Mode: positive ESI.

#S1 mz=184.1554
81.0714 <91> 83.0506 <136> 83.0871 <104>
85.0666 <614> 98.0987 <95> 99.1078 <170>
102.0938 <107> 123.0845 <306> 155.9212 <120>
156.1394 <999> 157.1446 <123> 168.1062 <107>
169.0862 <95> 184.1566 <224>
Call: Not annotated. tR 151 s.

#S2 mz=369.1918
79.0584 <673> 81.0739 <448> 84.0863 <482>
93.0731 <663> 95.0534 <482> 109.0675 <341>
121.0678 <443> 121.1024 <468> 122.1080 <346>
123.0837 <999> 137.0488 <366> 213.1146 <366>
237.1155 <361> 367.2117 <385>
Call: Tentative composition C19H29O7+. A better scan would help confirm this. Some main peaks are unassigned, so the spectrum may be mixed. tR 155 s.

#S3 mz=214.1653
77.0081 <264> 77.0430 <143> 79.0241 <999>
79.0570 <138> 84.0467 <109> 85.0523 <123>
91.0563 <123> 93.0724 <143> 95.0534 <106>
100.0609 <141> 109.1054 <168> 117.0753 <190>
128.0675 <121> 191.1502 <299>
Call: Unknown. tR 153 s.

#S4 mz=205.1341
79.0556 <69>[C6H7+] 91.0579 <116> 103.0626 <66>
118.0670 <71>[C8H8N+] 129.0713 <66>[C10H9+] 135.0788 <56>[C9H11O+]
136.1262 <83> 144.0483 <58> 149.1030 <106>
160.0249 <69> 161.0573 <66> 172.0702 <52>
178.1243 <662>[C11H16NO+] 205.1348 <999>[C12H17N2O+ precursor]
Call: C12H17N2O+; most likely C12H16N2O as [M+H]+. No structure assigned. (p = 0.87). tR 150 s.

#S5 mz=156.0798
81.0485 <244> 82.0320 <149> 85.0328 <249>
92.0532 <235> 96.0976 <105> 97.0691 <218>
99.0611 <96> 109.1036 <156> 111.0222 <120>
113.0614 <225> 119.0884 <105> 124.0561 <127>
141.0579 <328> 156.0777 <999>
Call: Neutral losses: C2H7N to 111.0222, C2H5NO2 to 81.0485. Small ions: 113.0614 C6H9O2+. tR 149 s.

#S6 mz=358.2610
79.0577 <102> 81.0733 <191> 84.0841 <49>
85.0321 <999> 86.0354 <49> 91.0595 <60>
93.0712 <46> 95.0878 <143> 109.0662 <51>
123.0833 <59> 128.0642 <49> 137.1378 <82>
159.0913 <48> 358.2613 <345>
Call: Tentative composition C19H36NO5+. A better scan would help confirm this. Some main peaks are unassigned, so the spectrum may be mixed. tR 151 s.

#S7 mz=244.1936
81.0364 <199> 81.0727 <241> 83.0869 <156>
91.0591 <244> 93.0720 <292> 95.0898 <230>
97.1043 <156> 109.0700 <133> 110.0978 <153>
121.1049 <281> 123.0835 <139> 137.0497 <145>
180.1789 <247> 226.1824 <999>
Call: Tentative composition C13H26NO3+. Some main peaks are unassigned, so the spectrum may be mixed. tR 152 s.

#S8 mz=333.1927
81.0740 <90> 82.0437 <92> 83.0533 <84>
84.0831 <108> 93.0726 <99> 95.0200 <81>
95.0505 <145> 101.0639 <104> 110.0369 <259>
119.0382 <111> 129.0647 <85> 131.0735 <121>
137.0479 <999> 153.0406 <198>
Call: Formula candidates: C17H25N4O3+ (66% of fragment height). tR 153 s.

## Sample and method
Species: Mus musculus
MS platform: maXis
Study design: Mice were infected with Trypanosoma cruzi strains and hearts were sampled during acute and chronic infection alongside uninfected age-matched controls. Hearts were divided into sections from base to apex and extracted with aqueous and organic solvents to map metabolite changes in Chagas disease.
Material: heart tissue
Health: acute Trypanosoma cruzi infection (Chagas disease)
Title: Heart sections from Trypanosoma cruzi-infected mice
